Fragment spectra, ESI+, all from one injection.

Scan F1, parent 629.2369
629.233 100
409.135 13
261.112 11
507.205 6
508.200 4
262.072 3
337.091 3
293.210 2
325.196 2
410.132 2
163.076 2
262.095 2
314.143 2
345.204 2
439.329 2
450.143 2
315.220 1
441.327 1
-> Ion formula probably C36H37O10+. This ion alone may not settle the call. Observed at 7.0 min.

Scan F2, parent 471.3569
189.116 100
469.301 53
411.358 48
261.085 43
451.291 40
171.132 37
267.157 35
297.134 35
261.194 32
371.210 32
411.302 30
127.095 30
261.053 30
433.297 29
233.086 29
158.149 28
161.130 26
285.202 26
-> No annotation. Observed at 7.1 min.

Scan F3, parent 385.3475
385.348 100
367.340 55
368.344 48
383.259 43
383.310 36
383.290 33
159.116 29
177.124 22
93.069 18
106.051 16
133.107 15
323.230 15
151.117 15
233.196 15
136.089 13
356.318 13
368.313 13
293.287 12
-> Ion formula probably C27H45O+. A better scan would help confirm this. Observed at 7.4 min.

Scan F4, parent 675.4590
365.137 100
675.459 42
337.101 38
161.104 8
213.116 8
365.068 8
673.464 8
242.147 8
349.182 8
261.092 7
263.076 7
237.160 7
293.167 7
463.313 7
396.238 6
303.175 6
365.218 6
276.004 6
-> Ion formula probably C34H68NaO11+. This ion alone may not settle the call. Observed at 7.5 min.

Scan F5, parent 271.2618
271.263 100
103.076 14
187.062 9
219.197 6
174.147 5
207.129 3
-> Ion formula probably C17H35O2+. Observed at 7.9 min.

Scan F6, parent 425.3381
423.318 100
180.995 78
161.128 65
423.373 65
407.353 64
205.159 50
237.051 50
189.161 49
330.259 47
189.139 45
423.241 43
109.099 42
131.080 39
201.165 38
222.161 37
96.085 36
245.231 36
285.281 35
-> By mass alone: 131.080 C5H11N2O2+. Observed at 7.9 min.

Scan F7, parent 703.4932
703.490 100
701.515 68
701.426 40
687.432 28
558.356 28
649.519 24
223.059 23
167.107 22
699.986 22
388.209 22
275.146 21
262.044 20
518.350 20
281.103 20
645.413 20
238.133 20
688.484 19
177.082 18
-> The ion is C36H72NaO11+. This ion alone may not settle the call. Observed at 8.1 min.

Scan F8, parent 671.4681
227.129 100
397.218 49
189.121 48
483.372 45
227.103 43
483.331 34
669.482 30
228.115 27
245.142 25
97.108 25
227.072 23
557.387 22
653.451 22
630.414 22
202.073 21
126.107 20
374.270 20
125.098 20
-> The ion is C37H67O10+. A better scan would help confirm this. Some main peaks are unassigned, so the spectrum may be mixed. Observed at 8.2 min.

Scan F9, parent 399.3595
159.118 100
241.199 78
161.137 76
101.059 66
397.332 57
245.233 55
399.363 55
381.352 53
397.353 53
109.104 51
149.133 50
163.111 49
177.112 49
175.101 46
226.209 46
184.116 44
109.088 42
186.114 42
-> Ion formula probably C28H47O+. A better scan would help confirm this. Some main peaks are unassigned, so the spectrum may be mixed. Observed at 8.2 min.

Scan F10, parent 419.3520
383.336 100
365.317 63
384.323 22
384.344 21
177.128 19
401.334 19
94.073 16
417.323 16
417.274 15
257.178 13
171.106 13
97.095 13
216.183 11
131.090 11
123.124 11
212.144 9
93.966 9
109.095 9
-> Ion formula probably C27H47O3+. Observed at 8.3 min.

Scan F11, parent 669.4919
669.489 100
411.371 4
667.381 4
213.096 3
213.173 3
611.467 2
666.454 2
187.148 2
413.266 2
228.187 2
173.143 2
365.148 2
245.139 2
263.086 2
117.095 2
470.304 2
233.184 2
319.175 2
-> Ion formula probably C36H70NaO9+. This ion alone may not settle the call. Observed at 9.1 min.

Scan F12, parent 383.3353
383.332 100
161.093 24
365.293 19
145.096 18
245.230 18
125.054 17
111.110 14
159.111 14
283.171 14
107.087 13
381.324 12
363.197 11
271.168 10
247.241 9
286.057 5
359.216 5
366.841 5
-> By mass alone: 145.096 C6H13N2O2+, 107.087 C8H11+. Observed at 9.3 min.

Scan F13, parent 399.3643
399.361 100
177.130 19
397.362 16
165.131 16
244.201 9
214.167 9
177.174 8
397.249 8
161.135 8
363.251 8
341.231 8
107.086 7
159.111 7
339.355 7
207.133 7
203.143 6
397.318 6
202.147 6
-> By mass alone: 107.086 C8H11+. Observed at 9.6 min.

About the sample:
Organism or sample type: Homo sapiens
Mass spectrometer: maXis
Material: skin swab
Method: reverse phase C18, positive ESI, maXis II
Treatment: decomposition of donor body outdoors
Extract: 80% methanol
Clinical group: deceased
Project: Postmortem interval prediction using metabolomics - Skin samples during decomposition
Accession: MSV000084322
